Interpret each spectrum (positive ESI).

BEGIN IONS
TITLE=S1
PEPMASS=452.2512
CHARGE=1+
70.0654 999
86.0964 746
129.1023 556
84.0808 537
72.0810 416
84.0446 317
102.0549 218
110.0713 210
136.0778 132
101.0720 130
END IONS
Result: Likely formula C21H33N5O6 ([M+H]+, ion C21H34N5O6+). Class: Polypeptides. RT = 119 s.
Peak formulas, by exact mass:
  129.1023 C6H13N2O+
  110.0713 C5H8N3+
  102.0549 C4H8NO2+
  101.0720 C4H9N2O+
  86.0964 C5H12N+
  84.0808 C5H10N+
  84.0446 C4H6NO+
  72.0810 C4H10N+
  70.0654 C4H8N+
Chance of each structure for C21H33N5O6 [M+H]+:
  CC(N)C(=O)NC(CO)C(=O)NC(Cc1ccccc1)C(=O)NC(CCCCN)C(=O)O (in silico), p=0.15
  CC(NC(=O)C(N)CO)C(=O)NC(Cc1ccccc1)C(=O)NC(CCCCN)C(=O)O (in silico), p=0.03
  not listed, p=0.82

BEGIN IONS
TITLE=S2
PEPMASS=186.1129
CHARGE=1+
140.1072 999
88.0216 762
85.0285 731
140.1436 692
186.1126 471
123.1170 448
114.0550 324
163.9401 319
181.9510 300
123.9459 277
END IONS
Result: Likely formula C9H15NO3 ([M+H]+, ion C9H16NO3+). RT = 141 s

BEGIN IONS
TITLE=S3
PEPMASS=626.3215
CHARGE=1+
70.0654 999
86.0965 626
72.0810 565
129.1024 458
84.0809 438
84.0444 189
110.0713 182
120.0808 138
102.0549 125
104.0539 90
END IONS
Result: Fragments with one fitting formula: 120.0808 C8H10N+, 102.0549 C4H8NO2+, 86.0965 C5H12N+, 84.0809 C5H10N+, 84.0444 C4H6NO+, 72.0810 C4H10N+, 70.0654 C4H8N+. RT = 159 s

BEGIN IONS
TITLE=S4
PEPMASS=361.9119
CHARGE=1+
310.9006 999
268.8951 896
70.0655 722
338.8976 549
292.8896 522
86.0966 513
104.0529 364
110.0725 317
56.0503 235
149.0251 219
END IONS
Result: Fragments with one fitting formula: 86.0966 C5H12N+, 70.0655 C4H8N+, 56.0503 C3H6N+. RT = 159 s

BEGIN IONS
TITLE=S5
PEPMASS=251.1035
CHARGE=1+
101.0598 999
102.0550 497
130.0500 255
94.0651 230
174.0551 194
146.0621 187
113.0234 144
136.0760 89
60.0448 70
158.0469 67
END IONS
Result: Tentatively methyl 4-(2-aminophenyl)-2-formamido-4-oxobutanoate, COC(=O)C(CC(=O)c1ccccc1N)NC=O or a related isomer (C12H14N2O4, [M+H]+). Class: Carboxylic acids and derivatives. RT = 162 s.
Peak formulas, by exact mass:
  174.0551 C10H8NO2+
  136.0760 C8H10NO+
  130.0500 C5H8NO3+
  113.0234 C5H5O3+
  102.0550 C4H8NO2+
  101.0598 C5H9O2+
  94.0651 C6H8N+
  60.0448 C2H6NO+
Chance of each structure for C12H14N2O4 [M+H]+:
  methyl 4-(2-aminophenyl)-2-formamido-4-oxobutanoate, COC(=O)C(CC(=O)c1ccccc1N)NC=O, p=0.34
  not listed, p=0.66

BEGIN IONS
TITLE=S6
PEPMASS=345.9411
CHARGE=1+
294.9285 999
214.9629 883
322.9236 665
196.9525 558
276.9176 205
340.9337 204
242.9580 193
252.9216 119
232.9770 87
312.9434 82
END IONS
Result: Likely inorganic or metal-containing ion. RT = 164 s

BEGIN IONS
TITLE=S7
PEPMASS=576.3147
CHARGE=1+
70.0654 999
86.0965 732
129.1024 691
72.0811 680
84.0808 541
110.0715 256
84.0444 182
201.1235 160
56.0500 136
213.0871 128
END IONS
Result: Fragments with one fitting formula: 86.0965 C5H12N+, 84.0808 C5H10N+, 84.0444 C4H6NO+, 72.0811 C4H10N+, 70.0654 C4H8N+, 56.0500 C3H6N+. RT = 168 s

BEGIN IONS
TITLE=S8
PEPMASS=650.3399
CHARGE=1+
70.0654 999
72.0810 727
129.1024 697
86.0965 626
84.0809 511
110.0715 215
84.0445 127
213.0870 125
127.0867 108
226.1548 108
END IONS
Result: Fragments with one fitting formula: 86.0965 C5H12N+, 84.0809 C5H10N+, 84.0445 C4H6NO+, 72.0810 C4H10N+, 70.0654 C4H8N+. RT = 174 s

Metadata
Organism or sample type: Mus musculus
MS platform: Q-Exactive
Preparation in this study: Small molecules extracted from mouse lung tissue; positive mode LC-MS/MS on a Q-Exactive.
Sample: medium: high-fat diet; setting: On counter; treatment: air control; genotype: LDLR knockout; method: positive mode LC-MS/MS, Q-Exactive; latitude and longitude as deposited: 32.84 N, 117.26 W; time: 6 weeks; material: lung tissue
Data set: Mouse Lung Tissue Extract
Tags: Mouse, Lung
Repository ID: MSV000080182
